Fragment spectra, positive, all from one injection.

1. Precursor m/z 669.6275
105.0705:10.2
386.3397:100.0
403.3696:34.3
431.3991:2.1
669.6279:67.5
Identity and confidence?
Tentatively CCCCCCCCCCCCCCCCCC(=O)NCc1cccc(CNC(=O)CCCCCCCCCCCCCCCCC)c1 or a related isomer (C44H80N2O2, [M+H]+). Estimated probability 0.60. It comes off at 12.4 min.
Fragment ions: m/z 105.0705 C8H9+ | m/z 386.3397 C26H44NO+ | m/z 403.3696 C26H47N2O+ | m/z 669.6279 precursor
Possible structures for C44H80N2O2 [M+H]+ (probability): CCCCCCCCCCCCCCCCCC(=O)NCc1cccc(CNC(=O)CCCCCCCCCCCCCCCCC)c1: 60% | none of these: 40%

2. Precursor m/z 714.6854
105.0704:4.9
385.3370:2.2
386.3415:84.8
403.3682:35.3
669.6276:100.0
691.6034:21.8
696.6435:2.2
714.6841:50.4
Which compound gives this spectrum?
Formula candidates: C46H88N3O2+, score 0.47. Neutral losses: C2H7N to 669.6276. It comes off at 12.4 min.

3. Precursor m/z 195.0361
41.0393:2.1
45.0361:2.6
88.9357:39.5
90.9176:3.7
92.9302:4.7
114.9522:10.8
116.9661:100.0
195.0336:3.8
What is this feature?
Reads as inorganic or metal-containing ion. Estimated probability 0.80. It comes off at 11.8 min.

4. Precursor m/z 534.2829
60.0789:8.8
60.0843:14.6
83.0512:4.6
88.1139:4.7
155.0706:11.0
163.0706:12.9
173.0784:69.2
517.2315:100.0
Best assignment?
Tentative composition C32H40NO6+. Another ion of the same compound would help confirm this. Much of the strong signal is not assigned to this ion. It comes off at 11.8 min.

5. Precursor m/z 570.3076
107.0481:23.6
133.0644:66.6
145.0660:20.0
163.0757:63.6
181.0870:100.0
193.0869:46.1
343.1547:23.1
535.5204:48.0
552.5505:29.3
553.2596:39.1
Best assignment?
Formula candidates: C32H44NO8+, score 0.12. It comes off at 12.1 min.

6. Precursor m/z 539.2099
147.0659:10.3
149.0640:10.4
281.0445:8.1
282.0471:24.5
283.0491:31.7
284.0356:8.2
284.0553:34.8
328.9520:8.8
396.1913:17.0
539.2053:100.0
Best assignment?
Tentative composition C24H36NaO12+. Another ion of the same compound would help confirm this. It comes off at 12.4 min.

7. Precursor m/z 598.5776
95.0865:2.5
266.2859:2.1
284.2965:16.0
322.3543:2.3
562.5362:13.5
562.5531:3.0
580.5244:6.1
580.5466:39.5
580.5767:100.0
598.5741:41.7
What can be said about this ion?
The ion is C37H76NO4+. A better scan would help confirm this. It comes off at 12.1 min.

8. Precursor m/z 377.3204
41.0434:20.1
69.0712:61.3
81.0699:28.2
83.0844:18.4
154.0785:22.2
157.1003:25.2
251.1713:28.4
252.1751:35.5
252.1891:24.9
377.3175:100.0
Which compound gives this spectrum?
Tentative composition C28H41+. Estimated probability 0.57. It comes off at 11.5 min.
Fragment ions: m/z 69.0712 C5H9+ | m/z 81.0699 C6H9+ | m/z 83.0844 C6H11+ | m/z 157.1003 C12H13+ | m/z 377.3175 precursor

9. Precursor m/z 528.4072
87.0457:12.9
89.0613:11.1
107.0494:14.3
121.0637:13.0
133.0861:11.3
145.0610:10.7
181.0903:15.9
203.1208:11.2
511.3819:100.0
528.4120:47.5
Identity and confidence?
Tentatively CCCCCCCCCCOCCOCCOCCOCCOCCOCCOCCOCCO or a related isomer (C26H54O9, [M+NH4]+). A better scan would help confirm this. Estimated probability 0.60. It comes off at 13.0 min.
Fragment ions: m/z 107.0494 C7H7O+ | m/z 121.0637 C8H9O+ | m/z 133.0861 C6H13O3+ | m/z 511.3819 C26H55O9+ loss of NH3 | m/z 528.4120 precursor
Possible structures for C26H54O9 [M+NH4]+ (probability): CCCCCCCCCCOCCOCCOCCOCCOCCOCCOCCOCCO: 60% | none of these: 40%

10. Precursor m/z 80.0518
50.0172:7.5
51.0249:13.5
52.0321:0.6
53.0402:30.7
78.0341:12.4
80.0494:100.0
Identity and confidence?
The ion is C5H6N+. It comes off at 11.9 min.

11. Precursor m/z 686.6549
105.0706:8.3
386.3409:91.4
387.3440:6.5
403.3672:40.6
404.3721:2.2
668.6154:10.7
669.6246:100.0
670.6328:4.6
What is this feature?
Ion C44H84N3O2+, likely [M+NH4]+ of C44H80N2O2; structure open. Estimated probability 0.80. It comes off at 12.4 min.
Fragment ions: m/z 105.0706 C8H9+ | m/z 386.3409 C26H44NO+ | m/z 403.3672 C26H47N2O+ | m/z 669.6246 C44H81N2O2+ loss of NH3
Possible structures for C44H80N2O2 [M+NH4]+ (probability): CCCCCCCCCCCCCCCCCC(=O)NCc1cccc(CNC(=O)CCCCCCCCCCCCCCCCC)c1: 48% | CCCCCCCCCCCCCCCCCC(=O)NCc1ccc(CNC(=O)CCCCCCCCCCCCCCCCC)cc1: 3% | none of these: 49%

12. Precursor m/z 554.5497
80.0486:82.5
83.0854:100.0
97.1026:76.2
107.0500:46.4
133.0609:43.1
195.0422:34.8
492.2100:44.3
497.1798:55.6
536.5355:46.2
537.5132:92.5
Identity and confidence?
Tentative composition C35H72NO3+. It comes off at 12.0 min.

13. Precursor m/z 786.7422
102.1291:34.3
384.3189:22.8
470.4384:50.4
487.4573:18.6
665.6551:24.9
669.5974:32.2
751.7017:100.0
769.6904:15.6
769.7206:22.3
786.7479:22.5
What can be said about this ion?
Neutral losses: NH3 to 769.7206, H2O + NH3 to 751.7017. Low-mass fragments fit 102.1291 C6H16N+. It comes off at 11.9 min.

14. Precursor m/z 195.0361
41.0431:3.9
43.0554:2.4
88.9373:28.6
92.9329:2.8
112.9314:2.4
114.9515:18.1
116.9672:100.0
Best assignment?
Reads as inorganic or metal-containing ion. Estimated probability 0.80. It comes off at 11.8 min.

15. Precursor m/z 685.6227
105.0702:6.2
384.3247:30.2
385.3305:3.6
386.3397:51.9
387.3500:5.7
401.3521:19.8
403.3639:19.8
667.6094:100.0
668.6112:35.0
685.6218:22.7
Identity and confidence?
Tentative composition C44H81N2O3+. Estimated probability 0.59. It comes off at 11.9 min.
Fragment ions: m/z 105.0702 C8H9+ | m/z 384.3247 C26H42NO+ | m/z 386.3397 C26H44NO+ | m/z 401.3521 C26H45N2O+ | m/z 667.6094 C44H79N2O2+ loss of H2O | m/z 685.6218 precursor
Possible structures for C44H80N2O3 [M+H]+ (probability): CCCCCCCCCCCCCCCCCC(=O)NCc1cccc(CNC(=O)CCCCCCCCCCC(O)CCCCCC)c1: 13% | none of these: 87%

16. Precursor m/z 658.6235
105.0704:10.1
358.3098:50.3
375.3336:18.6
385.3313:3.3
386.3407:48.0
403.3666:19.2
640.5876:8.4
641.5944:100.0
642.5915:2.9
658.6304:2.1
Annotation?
Tentative composition C42H80N3O2+. Estimated probability 0.65. It comes off at 11.8 min.
Fragment ions: m/z 105.0704 C8H9+ | m/z 358.3098 C24H40NO+ | m/z 386.3407 C26H44NO+ | m/z 403.3666 C26H47N2O+ | m/z 641.5944 C42H77N2O2+ loss of NH3 | m/z 658.6304 precursor
Possible structures for C42H76N2O2 [M+NH4]+ (probability): CCCCCCCCCCCCCCCCCC(=O)NCc1cccc(CNC(=O)CCCCCCCCCCCCCCC)c1 (in silico): 20% | none of these: 80%

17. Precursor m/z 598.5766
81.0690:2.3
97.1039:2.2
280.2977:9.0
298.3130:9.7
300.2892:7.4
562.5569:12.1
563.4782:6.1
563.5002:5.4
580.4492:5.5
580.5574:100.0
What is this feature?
Tentative composition C37H76NO4+. A better scan would help confirm this. It comes off at 11.5 min.

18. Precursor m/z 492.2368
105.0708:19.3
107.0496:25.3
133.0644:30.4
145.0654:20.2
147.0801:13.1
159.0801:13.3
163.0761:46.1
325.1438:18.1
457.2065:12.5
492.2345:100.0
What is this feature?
Ion C29H34NO6+, likely [M+NH4]+ of C29H30O6; structure open. Estimated probability 0.94. It comes off at 11.7 min.
Fragment ions: m/z 105.0708 C8H9+ | m/z 107.0496 C7H7O+ | m/z 133.0644 C9H9O+ | m/z 145.0654 C10H9O+ | m/z 147.0801 C10H11O+ | m/z 159.0801 C11H11O+ | m/z 163.0761 C10H11O2+ | m/z 325.1438 C20H21O4+ | m/z 492.2345 precursor
Possible structures for C29H30O6 [M+NH4]+ (probability): c1ccc(OCC2CO2)c(Cc2cccc(Cc3ccccc3OCC3CO3)c2OCC2CO2)c1: 9% | CC(c1ccc(OCC2CO2)cc1)(c1ccc(OCC2CO2)cc1)c1ccc(OCC2CO2)cc1: 6% | c1cc(OCC2CO2)ccc1Cc1ccc(Cc2ccc(OCC3CO3)cc2)c(OCC2CO2)c1: 4% | none of these: 81%

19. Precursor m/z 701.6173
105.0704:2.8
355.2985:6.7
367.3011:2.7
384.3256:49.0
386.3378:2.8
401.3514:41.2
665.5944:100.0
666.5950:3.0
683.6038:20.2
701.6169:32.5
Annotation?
Tentatively CCCCCCC(O)CCCCCCCCCCC(=O)NCc1cccc(CNC(=O)CCCCCCCCCCC(O)CCCCCC)c1 or a related isomer (C44H80N2O4, [M+H]+). Class: Fatty Acyls. Estimated probability 0.55. It comes off at 11.8 min.
Fragment ions: m/z 384.3256 C26H42NO+ | m/z 401.3514 C26H45N2O+ | m/z 665.5944 C44H77N2O2+ loss of 2 H2O | m/z 683.6038 C44H79N2O3+ loss of H2O | m/z 701.6169 precursor
Possible structures for C44H80N2O4 [M+H]+ (probability): CCCCCCC(O)CCCCCCCCCCC(=O)NCc1cccc(CNC(=O)CCCCCCCCCCC(O)CCCCCC)c1: 55% | CCCCCCC(O)CCCCCCCCCCC(=O)NCc1ccc(CNC(=O)CCCCCCCCCCC(O)CCCCCC)cc1: 5% | none of these: 40%

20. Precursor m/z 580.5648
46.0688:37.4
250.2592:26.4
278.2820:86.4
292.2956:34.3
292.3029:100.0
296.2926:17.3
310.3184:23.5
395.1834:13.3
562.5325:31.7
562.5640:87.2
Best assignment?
Tentative composition C37H74NO3+. Much of the strong signal is not assigned to this ion. It comes off at 12.1 min.

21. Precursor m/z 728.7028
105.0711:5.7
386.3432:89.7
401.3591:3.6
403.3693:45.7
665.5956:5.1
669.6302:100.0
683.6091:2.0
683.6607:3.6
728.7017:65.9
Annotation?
Formula candidates: C47H90N3O2+, score 0.50. Neutral losses: C3H9N to 669.6302. Low-mass fragments fit 105.0711 C8H9+. It comes off at 12.4 min.

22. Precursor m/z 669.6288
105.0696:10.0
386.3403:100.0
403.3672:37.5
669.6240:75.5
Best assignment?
Tentatively CCCCCCCCCCCCCCCCCC(=O)NCc1cccc(CNC(=O)CCCCCCCCCCCCCCCCC)c1 or a related isomer (C44H80N2O2, [M+H]+). Estimated probability 0.60. It comes off at 12.4 min.
Fragment ions: m/z 105.0696 C8H9+ | m/z 386.3403 C26H44NO+ | m/z 403.3672 C26H47N2O+ | m/z 669.6240 precursor
Possible structures for C44H80N2O2 [M+H]+ (probability): CCCCCCCCCCCCCCCCCC(=O)NCc1cccc(CNC(=O)CCCCCCCCCCCCCCCCC)c1: 60% | none of these: 40%

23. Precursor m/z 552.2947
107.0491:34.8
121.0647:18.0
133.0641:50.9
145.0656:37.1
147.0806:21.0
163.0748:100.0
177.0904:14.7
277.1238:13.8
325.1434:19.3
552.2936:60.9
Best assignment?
Tentative composition C32H42NO7+. A better scan would help confirm this. Estimated probability 0.77. It comes off at 12.1 min.
Fragment ions: m/z 107.0491 C7H7O+ | m/z 121.0647 C8H9O+ | m/z 133.0641 C9H9O+ | m/z 145.0656 C10H9O+ | m/z 147.0806 C10H11O+ | m/z 163.0748 C10H11O2+ | m/z 177.0904 C11H13O2+ | m/z 277.1238 C19H17O2+ | m/z 325.1434 C20H21O4+ | m/z 552.2936 precursor

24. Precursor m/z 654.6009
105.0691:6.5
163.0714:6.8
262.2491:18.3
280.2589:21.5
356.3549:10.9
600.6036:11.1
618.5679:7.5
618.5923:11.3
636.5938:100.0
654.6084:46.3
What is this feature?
Tentatively the lipid Cer 40:1;O4 (C40H79NO5, [M+H]+). A better scan would help confirm this. Estimated probability 0.66. It comes off at 12.2 min.
Fragment ions: m/z 105.0691 C8H9+ | m/z 356.3549 C22H46NO2+ | m/z 636.5938 C40H78NO4+ loss of H2O | m/z 654.6084 precursor

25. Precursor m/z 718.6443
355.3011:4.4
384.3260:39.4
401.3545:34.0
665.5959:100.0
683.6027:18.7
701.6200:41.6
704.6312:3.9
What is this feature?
Ion C44H84N3O4+, likely [M+NH4]+ of C44H80N2O4; structure open. Estimated probability 0.72. It comes off at 11.9 min.
Fragment ions: m/z 355.3011 C25H39O+ | m/z 384.3260 C26H42NO+ | m/z 401.3545 C26H45N2O+ | m/z 665.5959 C44H77N2O2+ loss of 2 H2O + NH3 | m/z 701.6200 C44H81N2O4+ loss of NH3
Possible structures for C44H80N2O4 [M+NH4]+ (probability): CCCCCCC(O)CCCCCCCCCCC(=O)NCc1cccc(CNC(=O)CCCCCCCCCCC(O)CCCCCC)c1: 30% | CCCCCCC(O)CCCCCCCCCCC(=O)NCc1ccc(CNC(=O)CCCCCCCCCCC(O)CCCCCC)cc1: 8% | none of these: 62%

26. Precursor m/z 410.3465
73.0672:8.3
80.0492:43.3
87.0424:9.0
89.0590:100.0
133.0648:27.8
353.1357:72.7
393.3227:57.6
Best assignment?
The ion is C21H48NO6+. Class: Organooxygen compounds. A better scan would help confirm this. Estimated probability 0.97. It comes off at 12.6 min.
Fragment ions: m/z 133.0648 C9H9O+ | m/z 393.3227 C21H45O6+ loss of NH3

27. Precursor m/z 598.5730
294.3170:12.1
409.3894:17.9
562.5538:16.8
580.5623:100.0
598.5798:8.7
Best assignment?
Likely the lipid Cer 37:0;O3 (C37H75NO4, [M+H]+). Estimated probability 0.81. It comes off at 11.9 min.
Fragment ions: m/z 294.3170 C20H40N+ | m/z 562.5538 C37H72NO2+ loss of 2 H2O | m/z 580.5623 C37H74NO3+ loss of H2O | m/z 598.5798 precursor

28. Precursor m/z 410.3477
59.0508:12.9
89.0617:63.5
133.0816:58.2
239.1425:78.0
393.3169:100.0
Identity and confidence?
The ion is C21H48NO6+. A better scan would help confirm this. It comes off at 12.7 min.

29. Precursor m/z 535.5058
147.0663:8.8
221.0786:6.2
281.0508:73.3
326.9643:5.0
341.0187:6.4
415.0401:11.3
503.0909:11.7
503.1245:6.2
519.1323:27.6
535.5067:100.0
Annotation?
Reads as siloxane background ion. Estimated probability 0.95. It comes off at 12.6 min.

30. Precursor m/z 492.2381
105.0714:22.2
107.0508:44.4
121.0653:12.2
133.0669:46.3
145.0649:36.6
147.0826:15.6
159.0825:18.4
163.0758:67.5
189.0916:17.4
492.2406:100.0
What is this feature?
Ion C29H34NO6+, likely [M+NH4]+ of C29H30O6; structure open. Estimated probability 0.95. It comes off at 11.9 min.
Fragment ions: m/z 105.0714 C8H9+ | m/z 121.0653 C8H9O+ | m/z 145.0649 C10H9O+ | m/z 163.0758 C10H11O2+ | m/z 189.0916 C12H13O2+ | m/z 492.2406 precursor
Possible structures for C29H30O6 [M+NH4]+ (probability): c1ccc(OCC2CO2)c(Cc2cccc(Cc3ccccc3OCC3CO3)c2OCC2CO2)c1: 9% | CC(c1ccc(OCC2CO2)cc1)(c1ccc(OCC2CO2)cc1)c1ccc(OCC2CO2)cc1: 6% | c1cc(OCC2CO2)ccc1Cc1ccc(Cc2ccc(OCC3CO3)cc2)c(OCC2CO2)c1: 4% | none of these: 81%

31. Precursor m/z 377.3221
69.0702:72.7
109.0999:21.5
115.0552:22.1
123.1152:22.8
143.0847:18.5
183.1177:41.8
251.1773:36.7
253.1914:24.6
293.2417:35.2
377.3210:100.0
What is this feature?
The ion is C28H41+. A better scan would help confirm this. Estimated probability 0.92. It comes off at 11.5 min.
Fragment ions: m/z 69.0702 C5H9+ | m/z 109.0999 C8H13+ | m/z 115.0552 C9H7+ | m/z 143.0847 C11H11+ | m/z 183.1177 C14H15+ | m/z 377.3210 precursor
Possible structures (probability): 5,6-Epoxyergosterol, CC(C)C(C)C=CC(C)C1CCC2C3=CC4OC45CC(O)CCC5(C)C3CCC21C as [M+H-2H2O]+: 17% | 1alpha-hydroxyvitamin D2, C=C1C(=CC=C2CCCC3(C)C2CCC3C(C)C=CC(C)C(C)C)CC(O)CC1O as [M+H-2H2O]+: 4% | Cc1c2c(cc3c1CCC1(C)C3=CCC1C(C)C=CC(C)C(C)C)CCCC2 as [M+H]+: 3% | none of these: 76%

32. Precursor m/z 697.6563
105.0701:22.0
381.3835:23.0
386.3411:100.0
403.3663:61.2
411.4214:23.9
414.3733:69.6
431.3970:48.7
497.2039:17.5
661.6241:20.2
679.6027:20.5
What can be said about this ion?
Ion C46H85N2O2+, likely [M+H]+ of C46H84N2O2; structure open. Estimated probability 0.77. It comes off at 13.1 min.
Fragment ions: m/z 105.0701 C8H9+ | m/z 381.3835 C24H49N2O+ | m/z 386.3411 C26H44NO+ | m/z 403.3663 C26H47N2O+ | m/z 411.4214 C27H55O2+ | m/z 414.3733 C28H48NO+ | m/z 431.3970 C28H51N2O+
Possible structures for C46H84N2O2 [M+H]+ (probability): CCCCCCCCCCCCCCCCCCCC(=O)NCc1cccc(CNC(=O)CCCCCCCCCCCCCCCCC)c1 (in silico): 16% | none of these: 84%

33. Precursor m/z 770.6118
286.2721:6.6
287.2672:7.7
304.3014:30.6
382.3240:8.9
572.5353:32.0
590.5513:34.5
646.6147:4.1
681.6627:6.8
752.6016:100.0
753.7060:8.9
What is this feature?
Ion C44H84NO9+, likely [M+H]+ of C44H83NO9; structure open. Class: Sphingolipids. A better scan would help confirm this. Estimated probability 0.86. It comes off at 11.4 min.
Fragment ions: m/z 286.2721 C17H36NO2+ | m/z 304.3014 C21H38N+ | m/z 590.5513 C38H72NO3+ | m/z 646.6147 C42H80NO3+ | m/z 752.6016 C44H82NO8+ loss of H2O

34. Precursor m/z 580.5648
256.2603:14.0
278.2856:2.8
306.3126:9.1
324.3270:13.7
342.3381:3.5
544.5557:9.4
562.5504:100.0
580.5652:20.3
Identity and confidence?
The ion is C37H74NO3+. A better scan would help confirm this. It comes off at 11.8 min.

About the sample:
Source given for the study: unidentified soil organisms
Instrument: TripleTOF 5600
Material: soil
Method: positive mode, TripleTOF 5600
Dataset: Nitrogen deposition soil samples
Keywords: untargeted soil metabolomics
